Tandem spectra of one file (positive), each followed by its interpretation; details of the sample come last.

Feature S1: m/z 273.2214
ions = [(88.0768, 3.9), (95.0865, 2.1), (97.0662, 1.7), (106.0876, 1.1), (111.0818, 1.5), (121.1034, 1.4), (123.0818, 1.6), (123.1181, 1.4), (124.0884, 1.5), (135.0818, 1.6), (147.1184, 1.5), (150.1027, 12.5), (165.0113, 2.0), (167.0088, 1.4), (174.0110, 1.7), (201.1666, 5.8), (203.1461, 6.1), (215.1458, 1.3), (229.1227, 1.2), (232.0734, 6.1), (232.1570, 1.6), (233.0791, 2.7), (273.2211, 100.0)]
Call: Ion formula probably C19H29O+. tR 7.4 min.

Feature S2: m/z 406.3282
ions = [(85.1023, 8.6), (87.0445, 31.8, "C4H7O2+"), (89.0603, 40.3), (104.0596, 3.7), (111.0410, 3.9, "C4H8NaO2+"), (133.0871, 15.2), (135.0040, 13.0), (151.0989, 4.1), (175.0986, 7.1), (195.1251, 6.7), (203.0679, 3.9), (239.8670, 3.9), (269.0423, 5.1), (360.3236, 65.6, "C22H43NNaO+ (loss of CH2O2)"), (361.3260, 27.3), (391.3452, 6.9), (406.3292, 100.0, "C23H45NNaO3+ (precursor)")]
Call: Ion formula probably C23H45NNaO3+. This scan alone may not settle the call. Confidence 0.69. tR 7.4 min.

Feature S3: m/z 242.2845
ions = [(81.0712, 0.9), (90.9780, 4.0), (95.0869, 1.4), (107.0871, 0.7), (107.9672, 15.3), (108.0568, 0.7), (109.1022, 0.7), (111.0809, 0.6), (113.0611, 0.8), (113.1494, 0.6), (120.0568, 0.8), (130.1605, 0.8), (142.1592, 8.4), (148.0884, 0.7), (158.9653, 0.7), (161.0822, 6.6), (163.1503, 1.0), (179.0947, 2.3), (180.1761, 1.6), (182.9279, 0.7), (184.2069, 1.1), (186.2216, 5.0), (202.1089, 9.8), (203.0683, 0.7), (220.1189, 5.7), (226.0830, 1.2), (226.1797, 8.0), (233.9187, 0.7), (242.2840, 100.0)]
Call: Ion formula probably C16H36N+. tR 7.5 min.

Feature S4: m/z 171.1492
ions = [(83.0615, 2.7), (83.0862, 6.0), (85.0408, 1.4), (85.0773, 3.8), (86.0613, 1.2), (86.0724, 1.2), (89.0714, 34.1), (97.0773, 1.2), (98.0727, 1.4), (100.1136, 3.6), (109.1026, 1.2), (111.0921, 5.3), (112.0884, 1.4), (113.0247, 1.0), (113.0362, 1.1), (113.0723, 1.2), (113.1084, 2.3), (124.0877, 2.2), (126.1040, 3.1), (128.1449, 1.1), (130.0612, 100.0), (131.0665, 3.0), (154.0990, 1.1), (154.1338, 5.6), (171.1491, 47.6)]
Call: Ion formula probably C9H19N2O+. This scan alone may not settle the call. Some main peaks are unassigned, so the spectrum may be mixed. tR 7.4 min.

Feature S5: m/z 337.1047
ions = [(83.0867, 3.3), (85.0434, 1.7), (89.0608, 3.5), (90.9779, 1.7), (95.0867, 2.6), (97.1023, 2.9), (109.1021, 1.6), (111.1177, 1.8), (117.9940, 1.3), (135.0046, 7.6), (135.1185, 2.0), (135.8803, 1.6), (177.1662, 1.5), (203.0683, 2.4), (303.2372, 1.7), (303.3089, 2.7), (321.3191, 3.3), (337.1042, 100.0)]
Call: Ion formula probably C18H18NaO5+. tR 7.4 min.

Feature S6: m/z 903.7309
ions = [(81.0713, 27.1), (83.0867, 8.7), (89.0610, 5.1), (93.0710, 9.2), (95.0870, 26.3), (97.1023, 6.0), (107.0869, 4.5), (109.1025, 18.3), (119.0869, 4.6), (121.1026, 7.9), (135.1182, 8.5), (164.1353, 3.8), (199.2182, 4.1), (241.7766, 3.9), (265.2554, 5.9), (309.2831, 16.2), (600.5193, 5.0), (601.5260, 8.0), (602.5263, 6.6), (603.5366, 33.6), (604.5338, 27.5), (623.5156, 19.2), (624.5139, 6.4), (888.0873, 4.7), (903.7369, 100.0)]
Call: Composition C57H98NaO6+; not identified further. What was isolated is the M+2 isotope of that ion. tR 7.4 min.

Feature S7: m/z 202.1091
ions = [(79.0305, 1.5), (80.0381, 2.1), (81.0457, 2.0), (93.0463, 4.6), (95.0620, 4.2), (97.0776, 1.3), (107.0613, 1.5), (108.0568, 1.5), (110.0725, 1.2), (111.0566, 1.8), (119.0615, 3.1), (120.0559, 12.6, "C6H6N3+ (loss of C4H6N2)"), (121.0651, 5.2), (122.0714, 7.3, "C6H8N3+ (loss of C4H4N2)"), (124.0886, 10.8), (134.0728, 5.1), (135.0678, 2.3), (136.0887, 5.9), (137.0832, 1.3), (142.1616, 4.7), (146.0737, 1.7), (147.0672, 1.1), (160.0759, 1.3), (160.0889, 3.6), (161.0821, 100.0, "C8H9N4+ (loss of C2H3N)"), (162.0898, 9.3), (162.1044, 5.6), (163.0997, 6.3), (175.1005, 4.9), (177.1153, 1.5), (179.0928, 16.8), (180.0985, 1.8), (186.1044, 1.9), (187.0999, 4.3), (198.0194, 1.3), (202.1116, 31.5)]
Call: Ion formula probably C10H12N5+. Another ion of the same compound would help confirm this. Confidence 0.84. tR 7.5 min.

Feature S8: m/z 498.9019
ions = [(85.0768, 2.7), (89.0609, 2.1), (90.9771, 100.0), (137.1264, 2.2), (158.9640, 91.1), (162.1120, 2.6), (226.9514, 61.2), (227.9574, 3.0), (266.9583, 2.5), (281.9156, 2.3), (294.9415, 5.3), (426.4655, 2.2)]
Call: Probably not a sample metabolite as such: salt cluster ion, C7H3O10F6Na6+. Confidence 0.96. tR 7.5 min.

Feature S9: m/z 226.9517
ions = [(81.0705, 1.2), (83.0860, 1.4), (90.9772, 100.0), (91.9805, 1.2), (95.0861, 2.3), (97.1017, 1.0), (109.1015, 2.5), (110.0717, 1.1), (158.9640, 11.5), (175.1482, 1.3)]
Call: Probably not a sample metabolite as such: salt cluster ion, C3HO4F3Na3+. Confidence 0.97. tR 7.4 min.

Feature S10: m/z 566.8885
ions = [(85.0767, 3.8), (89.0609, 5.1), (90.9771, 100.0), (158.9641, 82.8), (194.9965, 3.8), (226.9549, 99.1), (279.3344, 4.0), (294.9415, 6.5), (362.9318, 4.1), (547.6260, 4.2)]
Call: Reads as inorganic or metal-containing ion. Confidence 0.80. tR 7.4 min.

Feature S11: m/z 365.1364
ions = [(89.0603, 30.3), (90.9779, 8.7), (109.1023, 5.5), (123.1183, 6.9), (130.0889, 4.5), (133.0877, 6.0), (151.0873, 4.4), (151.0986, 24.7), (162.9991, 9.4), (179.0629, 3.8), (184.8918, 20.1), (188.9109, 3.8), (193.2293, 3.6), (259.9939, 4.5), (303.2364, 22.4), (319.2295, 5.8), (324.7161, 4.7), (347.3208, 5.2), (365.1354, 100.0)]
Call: Ion formula probably C20H22NaO5+. This scan alone may not settle the call. tR 7.5 min.

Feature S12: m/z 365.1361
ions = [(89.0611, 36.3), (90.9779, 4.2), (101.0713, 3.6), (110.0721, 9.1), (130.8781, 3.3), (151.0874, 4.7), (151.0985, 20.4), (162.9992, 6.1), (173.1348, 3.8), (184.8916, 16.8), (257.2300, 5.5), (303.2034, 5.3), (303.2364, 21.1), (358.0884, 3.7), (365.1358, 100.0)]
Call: Ion formula probably C20H22NaO5+. This scan alone may not settle the call. tR 7.4 min.

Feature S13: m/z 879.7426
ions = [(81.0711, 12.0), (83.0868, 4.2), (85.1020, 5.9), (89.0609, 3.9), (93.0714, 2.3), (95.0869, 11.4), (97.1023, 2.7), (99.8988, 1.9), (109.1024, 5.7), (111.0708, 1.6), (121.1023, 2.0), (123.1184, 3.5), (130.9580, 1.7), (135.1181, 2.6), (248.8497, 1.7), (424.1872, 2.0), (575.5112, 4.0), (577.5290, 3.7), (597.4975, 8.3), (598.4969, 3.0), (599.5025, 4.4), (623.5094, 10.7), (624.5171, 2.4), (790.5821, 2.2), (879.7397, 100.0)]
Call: Composition C55H100NaO6+; not identified further. This scan alone may not settle the call. tR 7.4 min.

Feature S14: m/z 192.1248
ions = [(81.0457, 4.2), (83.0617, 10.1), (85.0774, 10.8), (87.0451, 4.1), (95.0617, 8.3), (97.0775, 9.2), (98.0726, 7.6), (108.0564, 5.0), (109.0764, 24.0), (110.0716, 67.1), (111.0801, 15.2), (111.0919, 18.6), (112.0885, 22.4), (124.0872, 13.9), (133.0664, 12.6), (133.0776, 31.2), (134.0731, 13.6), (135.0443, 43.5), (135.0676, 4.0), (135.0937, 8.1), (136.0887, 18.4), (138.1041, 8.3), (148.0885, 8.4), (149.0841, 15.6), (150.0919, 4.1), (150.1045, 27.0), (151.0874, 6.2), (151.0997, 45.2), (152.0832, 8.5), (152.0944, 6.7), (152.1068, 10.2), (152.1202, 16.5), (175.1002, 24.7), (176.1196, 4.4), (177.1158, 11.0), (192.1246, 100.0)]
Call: Composition C9H14N5+; not identified further. This scan alone may not settle the call. tR 7.5 min.

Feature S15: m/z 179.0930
ions = [(91.0546, 1.2), (95.0609, 19.6, "C5H7N2+ (loss of C3H4N2O)"), (96.0561, 3.6), (96.0641, 1.1), (97.0401, 13.6, "C4H5N2O+ (loss of C4H6N2)"), (97.0765, 3.3), (98.0480, 3.2), (98.0717, 1.5), (99.0557, 22.0, "C4H7N2O+ (loss of C4H4N2)"), (109.0763, 1.6), (110.0716, 6.7, "C5H8N3+ (loss of C3H3NO)"), (111.0795, 1.2), (111.0920, 2.6), (112.0874, 3.0), (116.9720, 1.6), (119.0495, 4.7), (120.0559, 5.8, "C6H6N3+ (loss of C2H5NO)"), (121.0766, 1.5), (122.0714, 2.9), (123.0917, 1.3), (124.0872, 1.7), (134.0713, 1.1), (136.0868, 4.8, "C7H10N3+ (loss of HNCO)"), (137.0822, 100.0, "C6H9N4+ (loss of C2H2O)"), (138.0677, 3.3), (138.0863, 7.3), (138.1021, 6.6), (139.0615, 3.1), (139.0741, 1.4), (139.0977, 4.1), (140.0819, 1.9), (151.0981, 1.2), (161.0819, 2.2), (162.1025, 2.8), (163.0972, 2.2), (179.0928, 25.6, "C8H11N4O+ (precursor)")]
Call: C8H11N4O+; most likely C8H10N4O as [M+H]+. No structure assigned. Confidence 0.82. tR 7.5 min.

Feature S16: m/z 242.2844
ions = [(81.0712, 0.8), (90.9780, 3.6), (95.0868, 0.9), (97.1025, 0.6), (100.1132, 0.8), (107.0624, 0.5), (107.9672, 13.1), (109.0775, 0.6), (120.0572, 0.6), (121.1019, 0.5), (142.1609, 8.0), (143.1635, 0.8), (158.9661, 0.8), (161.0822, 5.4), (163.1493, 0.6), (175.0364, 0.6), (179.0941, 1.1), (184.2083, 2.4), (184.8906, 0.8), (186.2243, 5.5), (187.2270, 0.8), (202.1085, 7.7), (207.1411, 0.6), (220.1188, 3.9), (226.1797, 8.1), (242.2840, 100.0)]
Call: Composition C16H36N+; not identified further. tR 7.4 min.

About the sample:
Listed for the study as a whole: Homo sapiens, environmental samples
Instrument: Orbitrap (Q-Exactive)
Study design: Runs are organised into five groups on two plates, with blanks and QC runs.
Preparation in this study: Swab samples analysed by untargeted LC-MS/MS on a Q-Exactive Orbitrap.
Sample: material: swab
Repository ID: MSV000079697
